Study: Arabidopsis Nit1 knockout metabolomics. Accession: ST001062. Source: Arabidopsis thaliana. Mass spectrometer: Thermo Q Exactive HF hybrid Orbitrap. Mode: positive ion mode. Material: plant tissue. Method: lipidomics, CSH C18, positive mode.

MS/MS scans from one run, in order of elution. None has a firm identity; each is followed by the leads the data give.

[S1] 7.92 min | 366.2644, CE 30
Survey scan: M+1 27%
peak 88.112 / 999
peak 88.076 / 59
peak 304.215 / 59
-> Best ion formula, uncertain: C21H36NO4+.
Annotated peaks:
- 88.112: C5H14N+
- 88.076: C4H10NO+

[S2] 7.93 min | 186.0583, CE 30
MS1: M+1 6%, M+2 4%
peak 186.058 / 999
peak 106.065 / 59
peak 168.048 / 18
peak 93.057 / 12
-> Best ion formula, uncertain: C8H12NO2S+. The call may need more than this one scan.
Annotated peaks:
- 186.058: C8H12NO2S+ precursor
- 168.048: C8H10NOS+ loss of H2O
- 106.065: C7H8N+ loss of CH4O2S
- 93.057: C6H7N+•

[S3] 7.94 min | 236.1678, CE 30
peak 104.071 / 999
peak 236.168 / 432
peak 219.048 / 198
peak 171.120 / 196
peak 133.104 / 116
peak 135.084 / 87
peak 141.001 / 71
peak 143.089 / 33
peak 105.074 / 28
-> Formula candidates: C11H26NO2S+, score 0.65. Assuming C11H26NO2S+: fragment formulas: 171.120 C10H19S+, 135.084 C6H15OS+, 133.104 C7H17S+, 104.071 C4H10NO2+.

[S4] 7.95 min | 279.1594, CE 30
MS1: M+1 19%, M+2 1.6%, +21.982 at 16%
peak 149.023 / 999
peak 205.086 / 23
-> [M+H]+ of C16H22O4; a weak lead is Dibutyl phthalate, CCCCOC(=O)c1ccccc1C(=O)OCCCC or something close to it.
Annotated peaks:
- 149.023: C8H5O3+
Candidates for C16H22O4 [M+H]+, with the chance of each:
- 44% Dibutyl phthalate, CCCCOC(=O)c1ccccc1C(=O)OCCCC
- 7% Diisobutyl phthalate, CC(C)COC(=O)c1ccccc1C(=O)OCC(C)C
- 5% Octyl hydrogen phthalate, CCCCCCCCOC(=O)c1ccccc1C(=O)O
- 44% none of these

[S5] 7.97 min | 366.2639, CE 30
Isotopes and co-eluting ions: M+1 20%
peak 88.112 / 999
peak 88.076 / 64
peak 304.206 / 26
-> Best ion formula, uncertain: C21H36NO4+.
Annotated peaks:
- 88.112: C5H14N+
- 88.076: C4H10NO+

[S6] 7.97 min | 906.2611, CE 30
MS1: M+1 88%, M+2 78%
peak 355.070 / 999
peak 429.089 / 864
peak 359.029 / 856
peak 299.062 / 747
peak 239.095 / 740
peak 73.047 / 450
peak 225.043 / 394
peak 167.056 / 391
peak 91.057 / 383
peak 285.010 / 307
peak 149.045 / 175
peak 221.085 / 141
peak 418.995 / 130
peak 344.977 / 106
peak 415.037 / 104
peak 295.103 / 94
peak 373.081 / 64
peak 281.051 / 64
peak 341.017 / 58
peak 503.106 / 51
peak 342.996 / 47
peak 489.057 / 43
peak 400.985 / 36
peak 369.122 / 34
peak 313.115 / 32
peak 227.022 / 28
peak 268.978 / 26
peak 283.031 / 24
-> Reads as siloxane background ion.

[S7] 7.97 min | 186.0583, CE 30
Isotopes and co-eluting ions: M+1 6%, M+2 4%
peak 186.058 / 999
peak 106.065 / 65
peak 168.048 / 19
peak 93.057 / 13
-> Best ion formula, uncertain: C8H12NO2S+. The call may need more than this one scan.
Annotated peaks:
- 186.058: C8H12NO2S+ precursor
- 168.048: C8H10NOS+ loss of H2O
- 106.065: C7H8N+ loss of CH4O2S
- 93.057: C6H7N+•

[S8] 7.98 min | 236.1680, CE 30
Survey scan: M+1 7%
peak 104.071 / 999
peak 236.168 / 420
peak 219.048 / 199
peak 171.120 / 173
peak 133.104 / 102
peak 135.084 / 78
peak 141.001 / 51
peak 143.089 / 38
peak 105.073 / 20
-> Formula candidates: C11H26NO2S+, score 0.82. If right, neutral C11H25NO2S, [M+H]+. Assuming C11H26NO2S+: assigned ions: 171.120 C10H19S+, 135.084 C6H15OS+, 133.104 C7H17S+, 104.071 C4H10NO2+.

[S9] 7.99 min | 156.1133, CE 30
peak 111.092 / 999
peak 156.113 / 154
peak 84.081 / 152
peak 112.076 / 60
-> Likely formula C7H13N3O ([M+H]+, ion C7H14N3O+).
Annotated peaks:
- 156.113: C7H14N3O+ precursor
- 112.076: C6H10NO+ loss of CH4N2
- 111.092: C6H11N2+ loss of CH3NO
- 84.081: C5H10N+ loss of C2H4N2O

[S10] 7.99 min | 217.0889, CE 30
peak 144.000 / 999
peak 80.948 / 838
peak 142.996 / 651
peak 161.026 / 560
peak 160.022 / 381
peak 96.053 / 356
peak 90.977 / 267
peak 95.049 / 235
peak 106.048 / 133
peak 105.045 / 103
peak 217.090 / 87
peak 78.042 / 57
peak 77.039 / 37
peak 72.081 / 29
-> Neutral losses: C4H8 to 161.026. Small ions: 95.049 C6H7O+.

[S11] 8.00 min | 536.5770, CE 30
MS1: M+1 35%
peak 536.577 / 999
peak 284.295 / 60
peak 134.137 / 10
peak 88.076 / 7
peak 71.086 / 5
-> Best ion formula, uncertain: C36H74NO+.
Annotated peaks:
- 536.577: C36H74NO+ precursor
- 284.295: C18H38NO+
- 88.076: C4H10NO+
- 71.086: C5H11+

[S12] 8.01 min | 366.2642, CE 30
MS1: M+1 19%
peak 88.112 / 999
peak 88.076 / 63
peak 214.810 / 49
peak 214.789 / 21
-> Best ion formula, uncertain: C21H36NO4+.
Annotated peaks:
- 88.112: C5H14N+
- 88.076: C4H10NO+

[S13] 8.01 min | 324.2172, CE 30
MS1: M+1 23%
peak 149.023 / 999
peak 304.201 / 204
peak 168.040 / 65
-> Best ion formula, uncertain: C18H30NO4+.
Annotated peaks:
- 149.023: C8H5O3+

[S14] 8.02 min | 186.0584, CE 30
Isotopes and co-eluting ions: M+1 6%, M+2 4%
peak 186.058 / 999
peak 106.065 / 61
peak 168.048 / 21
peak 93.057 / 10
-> Best ion formula, uncertain: C8H12NO2S+. The call may need more than this one scan.
Annotated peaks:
- 186.058: C8H12NO2S+ precursor
- 168.048: C8H10NOS+ loss of H2O
- 106.065: C7H8N+ loss of CH4O2S
- 93.057: C6H7N+•

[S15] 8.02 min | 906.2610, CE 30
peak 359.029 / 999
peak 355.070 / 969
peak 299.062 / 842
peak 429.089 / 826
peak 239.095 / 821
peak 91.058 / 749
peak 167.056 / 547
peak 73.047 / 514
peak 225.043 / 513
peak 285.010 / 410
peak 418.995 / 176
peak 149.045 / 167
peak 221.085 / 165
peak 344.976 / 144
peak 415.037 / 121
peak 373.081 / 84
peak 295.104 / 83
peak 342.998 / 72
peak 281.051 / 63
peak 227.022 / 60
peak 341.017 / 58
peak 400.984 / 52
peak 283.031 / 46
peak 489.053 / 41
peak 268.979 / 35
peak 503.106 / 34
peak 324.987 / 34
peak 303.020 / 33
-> Reads as siloxane background ion.

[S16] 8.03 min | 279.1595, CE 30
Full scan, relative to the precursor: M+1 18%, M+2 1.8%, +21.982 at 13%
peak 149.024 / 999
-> [M+H]+ of C16H22O4; a weak lead is Dibutyl phthalate, CCCCOC(=O)c1ccccc1C(=O)OCCCC or something close to it.
Annotated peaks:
- 149.024: C8H5O3+
Candidates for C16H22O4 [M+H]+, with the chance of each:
- 44% Dibutyl phthalate, CCCCOC(=O)c1ccccc1C(=O)OCCCC
- 7% Diisobutyl phthalate, CC(C)COC(=O)c1ccccc1C(=O)OCC(C)C
- 5% Octyl hydrogen phthalate, CCCCCCCCOC(=O)c1ccccc1C(=O)O
- 44% none of these

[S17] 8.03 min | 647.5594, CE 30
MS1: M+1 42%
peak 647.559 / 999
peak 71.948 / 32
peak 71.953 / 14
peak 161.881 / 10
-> Ion formula C39H76NaO5+; adduct and structure open. This ion alone may not settle the call.

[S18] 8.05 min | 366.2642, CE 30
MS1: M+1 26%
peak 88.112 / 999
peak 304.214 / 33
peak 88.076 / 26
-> Best ion formula, uncertain: C21H36NO4+.
Annotated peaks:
- 88.112: C5H14N+

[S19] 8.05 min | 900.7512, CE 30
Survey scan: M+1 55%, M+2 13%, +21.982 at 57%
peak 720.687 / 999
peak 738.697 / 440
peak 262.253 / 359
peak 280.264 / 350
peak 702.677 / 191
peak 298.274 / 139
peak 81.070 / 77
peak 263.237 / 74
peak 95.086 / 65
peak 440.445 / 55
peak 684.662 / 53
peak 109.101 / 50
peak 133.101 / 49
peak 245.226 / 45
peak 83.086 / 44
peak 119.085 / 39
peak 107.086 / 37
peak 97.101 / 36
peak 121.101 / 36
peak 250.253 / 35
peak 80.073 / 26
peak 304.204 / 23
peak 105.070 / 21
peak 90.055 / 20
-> A weak lead: HexCer 46:1;O4, C52H101NO10, [M+H]+.
Annotated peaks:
- 738.697: C46H92NO5+
- 720.687: C46H90NO4+
- 702.677: C46H88NO3+
- 298.274: C18H36NO2+
- 280.264: C18H34NO+
- 263.237: C18H31O+
- 262.253: C18H32N+
- 245.226: C18H29+
- 133.101: C10H13+
- 109.101: C8H13+
- 95.086: C7H11+
- 83.086: C6H11+
- 81.070: C6H9+
